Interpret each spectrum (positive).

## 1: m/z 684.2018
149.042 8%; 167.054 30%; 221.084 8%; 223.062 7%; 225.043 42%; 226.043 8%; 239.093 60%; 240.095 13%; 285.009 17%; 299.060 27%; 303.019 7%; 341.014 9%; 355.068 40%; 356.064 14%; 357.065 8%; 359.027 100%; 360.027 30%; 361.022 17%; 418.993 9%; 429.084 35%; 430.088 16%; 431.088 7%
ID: Reads as siloxane background ion. Retention 10.3 min.

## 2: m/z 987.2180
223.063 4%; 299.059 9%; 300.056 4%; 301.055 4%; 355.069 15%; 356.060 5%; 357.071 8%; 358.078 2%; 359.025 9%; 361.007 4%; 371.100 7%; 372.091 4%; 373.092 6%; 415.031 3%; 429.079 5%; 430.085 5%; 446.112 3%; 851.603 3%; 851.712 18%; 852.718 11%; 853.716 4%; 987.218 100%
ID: Reads as siloxane background ion. A better scan would help confirm this. Retention 11.5 min.

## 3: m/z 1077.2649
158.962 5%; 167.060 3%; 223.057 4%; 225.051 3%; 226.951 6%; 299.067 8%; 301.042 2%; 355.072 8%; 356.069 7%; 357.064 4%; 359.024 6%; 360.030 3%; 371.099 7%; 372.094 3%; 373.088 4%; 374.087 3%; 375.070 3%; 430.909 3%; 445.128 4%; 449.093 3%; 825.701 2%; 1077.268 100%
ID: Reads as siloxane background ion. A better scan would help confirm this. Retention 10.8 min.

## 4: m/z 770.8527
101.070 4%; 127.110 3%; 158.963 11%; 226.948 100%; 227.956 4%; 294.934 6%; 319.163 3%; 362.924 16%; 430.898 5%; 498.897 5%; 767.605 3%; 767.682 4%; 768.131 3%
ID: Reads as salt cluster ion (C11H7O18F6Na10+). Retention 10.4 min.

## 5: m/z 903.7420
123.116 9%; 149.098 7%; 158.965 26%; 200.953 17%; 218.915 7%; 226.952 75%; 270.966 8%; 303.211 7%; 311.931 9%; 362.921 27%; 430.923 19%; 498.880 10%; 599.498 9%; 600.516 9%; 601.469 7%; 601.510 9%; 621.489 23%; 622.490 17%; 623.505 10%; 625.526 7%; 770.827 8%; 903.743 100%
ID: Best ion formula, uncertain: C59H99O6+. A better scan would help confirm this. Much of the strong signal is not assigned to this ion. Retention 12.1 min.

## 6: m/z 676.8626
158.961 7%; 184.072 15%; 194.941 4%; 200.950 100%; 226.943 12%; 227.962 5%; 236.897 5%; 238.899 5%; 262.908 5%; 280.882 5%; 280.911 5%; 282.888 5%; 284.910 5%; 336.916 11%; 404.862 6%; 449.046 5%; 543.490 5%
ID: Reads as inorganic or metal-containing ion. A better scan would help confirm this. Retention 12.3 min.

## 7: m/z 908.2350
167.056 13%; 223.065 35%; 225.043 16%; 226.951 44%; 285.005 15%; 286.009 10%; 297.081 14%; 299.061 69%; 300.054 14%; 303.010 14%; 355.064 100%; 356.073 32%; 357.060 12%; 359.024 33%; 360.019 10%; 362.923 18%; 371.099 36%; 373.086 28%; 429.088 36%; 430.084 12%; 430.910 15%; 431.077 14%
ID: Reads as siloxane background ion. Retention 10.7 min.

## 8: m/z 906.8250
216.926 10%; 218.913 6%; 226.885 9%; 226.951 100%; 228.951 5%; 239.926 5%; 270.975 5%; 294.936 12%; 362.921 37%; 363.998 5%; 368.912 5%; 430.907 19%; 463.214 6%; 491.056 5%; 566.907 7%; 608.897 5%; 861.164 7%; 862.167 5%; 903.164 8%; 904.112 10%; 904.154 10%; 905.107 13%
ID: Reads as salt cluster ion (C13H13O26Na14+). A better scan would help confirm this. Retention 10.1 min.

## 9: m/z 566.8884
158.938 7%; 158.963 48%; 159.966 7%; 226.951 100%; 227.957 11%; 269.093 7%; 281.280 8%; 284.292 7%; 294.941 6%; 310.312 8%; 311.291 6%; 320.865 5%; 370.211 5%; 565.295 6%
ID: Reads as salt cluster ion (C8O8F12Na5+). A better scan would help confirm this. Retention 10.6 min.

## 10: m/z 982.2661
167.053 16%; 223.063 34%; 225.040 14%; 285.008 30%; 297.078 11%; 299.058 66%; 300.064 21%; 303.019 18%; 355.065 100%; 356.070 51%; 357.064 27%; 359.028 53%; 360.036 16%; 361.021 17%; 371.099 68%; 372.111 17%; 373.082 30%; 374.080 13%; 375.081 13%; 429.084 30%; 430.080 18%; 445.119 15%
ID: Reads as siloxane background ion. Retention 11.5 min.

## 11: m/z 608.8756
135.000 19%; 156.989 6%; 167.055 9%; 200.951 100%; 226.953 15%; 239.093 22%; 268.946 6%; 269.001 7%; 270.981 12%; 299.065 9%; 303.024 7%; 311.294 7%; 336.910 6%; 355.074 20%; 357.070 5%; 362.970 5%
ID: Reads as inorganic or metal-containing ion. A better scan would help confirm this. Retention 10.3 min.

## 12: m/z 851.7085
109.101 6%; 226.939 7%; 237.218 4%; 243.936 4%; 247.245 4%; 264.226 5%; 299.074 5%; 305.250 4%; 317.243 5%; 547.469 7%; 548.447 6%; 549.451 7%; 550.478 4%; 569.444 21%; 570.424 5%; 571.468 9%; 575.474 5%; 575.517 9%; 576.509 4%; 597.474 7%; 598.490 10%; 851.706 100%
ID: Best ion formula, uncertain: C53H96NaO6+. Retention 10.9 min.

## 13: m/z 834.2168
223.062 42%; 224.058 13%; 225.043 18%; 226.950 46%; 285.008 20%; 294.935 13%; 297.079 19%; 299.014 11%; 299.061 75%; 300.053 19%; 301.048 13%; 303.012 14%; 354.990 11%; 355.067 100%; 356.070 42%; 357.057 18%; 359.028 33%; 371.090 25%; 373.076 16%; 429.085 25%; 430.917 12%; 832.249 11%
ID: Reads as siloxane background ion. A better scan would help confirm this. Retention 10.1 min.

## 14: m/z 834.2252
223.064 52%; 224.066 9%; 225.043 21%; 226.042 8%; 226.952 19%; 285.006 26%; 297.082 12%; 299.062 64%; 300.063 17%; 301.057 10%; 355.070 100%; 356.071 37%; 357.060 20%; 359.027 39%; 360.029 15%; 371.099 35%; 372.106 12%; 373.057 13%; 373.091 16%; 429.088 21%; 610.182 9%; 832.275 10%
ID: Reads as siloxane background ion. Retention 10.0 min.

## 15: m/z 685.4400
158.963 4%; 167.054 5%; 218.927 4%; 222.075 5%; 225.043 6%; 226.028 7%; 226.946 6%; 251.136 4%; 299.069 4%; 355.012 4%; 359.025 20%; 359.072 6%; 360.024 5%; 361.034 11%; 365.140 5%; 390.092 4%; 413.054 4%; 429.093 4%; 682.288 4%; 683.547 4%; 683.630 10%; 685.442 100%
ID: Reads as siloxane background ion. A better scan would help confirm this. Retention 10.6 min.

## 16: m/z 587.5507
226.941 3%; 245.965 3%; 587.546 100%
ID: Reads as inorganic or metal-containing ion. A better scan would help confirm this. Retention 10.6 min.

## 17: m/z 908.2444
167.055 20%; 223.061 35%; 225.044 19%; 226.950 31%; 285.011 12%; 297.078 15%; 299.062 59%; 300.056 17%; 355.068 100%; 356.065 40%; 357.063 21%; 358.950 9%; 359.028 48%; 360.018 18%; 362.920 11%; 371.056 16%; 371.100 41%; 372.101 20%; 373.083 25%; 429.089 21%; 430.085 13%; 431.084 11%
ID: Reads as siloxane background ion. Retention 10.7 min.

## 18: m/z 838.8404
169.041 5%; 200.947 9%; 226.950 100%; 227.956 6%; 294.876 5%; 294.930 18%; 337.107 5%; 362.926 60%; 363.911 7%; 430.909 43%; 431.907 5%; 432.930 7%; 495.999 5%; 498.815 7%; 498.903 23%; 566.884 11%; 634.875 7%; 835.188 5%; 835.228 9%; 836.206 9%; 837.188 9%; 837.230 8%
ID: Reads as salt cluster ion (C12H12O24Na13+). Retention 10.3 min.

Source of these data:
Source given for the study: animalia
Mass spectrometer: maXis
Preparation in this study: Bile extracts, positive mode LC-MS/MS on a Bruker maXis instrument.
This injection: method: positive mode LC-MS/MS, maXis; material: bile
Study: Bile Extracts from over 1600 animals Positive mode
